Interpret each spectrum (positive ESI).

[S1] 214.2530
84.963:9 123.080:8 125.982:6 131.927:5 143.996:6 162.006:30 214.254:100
The ion is C14H32N+. It comes off at 5.3 min.

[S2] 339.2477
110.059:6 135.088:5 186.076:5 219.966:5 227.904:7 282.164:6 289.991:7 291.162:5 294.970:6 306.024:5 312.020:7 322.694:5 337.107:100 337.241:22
Ion formula probably C18H36NaO4+. This scan alone may not settle the call. Some main peaks are unassigned, so the spectrum may be mixed. It comes off at 5.4 min.

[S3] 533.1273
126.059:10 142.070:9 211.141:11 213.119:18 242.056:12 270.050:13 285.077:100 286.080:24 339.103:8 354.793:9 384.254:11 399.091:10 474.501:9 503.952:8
Likely formula C25H24O13 ([M+H]+, ion C25H25O13+). It comes off at 2.9 min.
Fragment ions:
- 285.077 = C16H13O5+
- 339.103 = C23H15O3+
- 399.091 = C17H19O11+

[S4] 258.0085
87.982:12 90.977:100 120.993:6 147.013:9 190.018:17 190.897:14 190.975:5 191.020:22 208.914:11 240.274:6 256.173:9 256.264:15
Reads as inorganic or metal-containing ion. It comes off at 10.5 min.

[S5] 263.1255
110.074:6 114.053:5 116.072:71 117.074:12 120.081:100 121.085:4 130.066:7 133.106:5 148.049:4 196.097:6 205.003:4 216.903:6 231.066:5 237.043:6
Fragments with one fitting formula: 130.066 C9H8N+, 120.081 C8H10N+, 116.072 C5H10NO2+. Formula: undetermined. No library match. It comes off at 2.1 min.

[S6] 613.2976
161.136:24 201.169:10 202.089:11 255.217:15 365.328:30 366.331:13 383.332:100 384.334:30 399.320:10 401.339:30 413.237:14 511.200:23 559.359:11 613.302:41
Ion formula probably C33H42N4NaO6+. This scan alone may not settle the call. Some main peaks are unassigned, so the spectrum may be mixed. It comes off at 4.7 min.

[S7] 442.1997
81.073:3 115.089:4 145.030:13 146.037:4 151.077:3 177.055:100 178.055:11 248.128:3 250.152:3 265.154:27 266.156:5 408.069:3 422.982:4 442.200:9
Likely formula C23H27N3O6 ([M+H]+, ion C23H28N3O6+). It comes off at 3.5 min.
Fragment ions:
- 177.055 = C10H9O3+
- 265.154 = C14H21N2O3+
- 442.200 = C23H28N3O6+ (precursor)

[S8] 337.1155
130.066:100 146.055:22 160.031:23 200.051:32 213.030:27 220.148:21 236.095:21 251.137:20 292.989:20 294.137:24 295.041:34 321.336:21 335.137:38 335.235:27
Fragments with one fitting formula: 130.066 C9H8N+. Formula: undetermined. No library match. It comes off at 1.9 min.

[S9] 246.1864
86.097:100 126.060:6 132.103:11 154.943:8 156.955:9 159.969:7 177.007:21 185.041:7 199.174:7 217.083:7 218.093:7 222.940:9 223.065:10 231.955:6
Fragments with one fitting formula: 86.097 C5H12N+. Formula: undetermined. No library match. It comes off at 1.7 min.

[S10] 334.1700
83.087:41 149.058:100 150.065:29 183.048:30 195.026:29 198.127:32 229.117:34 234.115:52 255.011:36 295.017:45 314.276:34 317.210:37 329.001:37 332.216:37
Formula: undetermined. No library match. It comes off at 4.2 min.

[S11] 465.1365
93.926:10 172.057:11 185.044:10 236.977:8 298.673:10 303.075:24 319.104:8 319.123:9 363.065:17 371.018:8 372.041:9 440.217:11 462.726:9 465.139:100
Ion formula probably C20H26NaO11+. This scan alone may not settle the call. It comes off at 2.6 min.

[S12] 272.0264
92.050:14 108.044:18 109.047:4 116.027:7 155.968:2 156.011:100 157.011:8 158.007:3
Likely formula C8H9N5O2S2 ([M+H]+, ion C8H10N5O2S2+). Likely class: Benzene and substituted derivatives. It comes off at 2.3 min.
Possible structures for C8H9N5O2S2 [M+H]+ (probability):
- 4-amino-N-(5-amino-1,3,4-thiadiazol-2-yl)benzenesulfonamide, Nc1ccc(S(=O)(=O)Nc2nnc(N)s2)cc1: 0.24
- Nc1ccc(S(=O)(=O)Nc2nc(=S)[nH][nH]2)cc1 (in silico): 0.07
- none of these: 0.69
Fragment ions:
- 92.050 = C6H6N+
- 108.044 = C6H6NO+
- 116.027 = C3H6N3S+
- 156.011 = C6H6NO2S+

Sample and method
Sample origin: Homo sapiens
Acquired on: impact
Study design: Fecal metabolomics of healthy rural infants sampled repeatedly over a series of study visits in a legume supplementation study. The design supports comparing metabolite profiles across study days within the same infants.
Clinical group: healthy
Method: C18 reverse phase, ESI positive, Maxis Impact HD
Extract: ethanol-water (9:1)
Time: day 2
Material: feces
Study: Malawi Legume Study
Tags: Stool, metabolomics
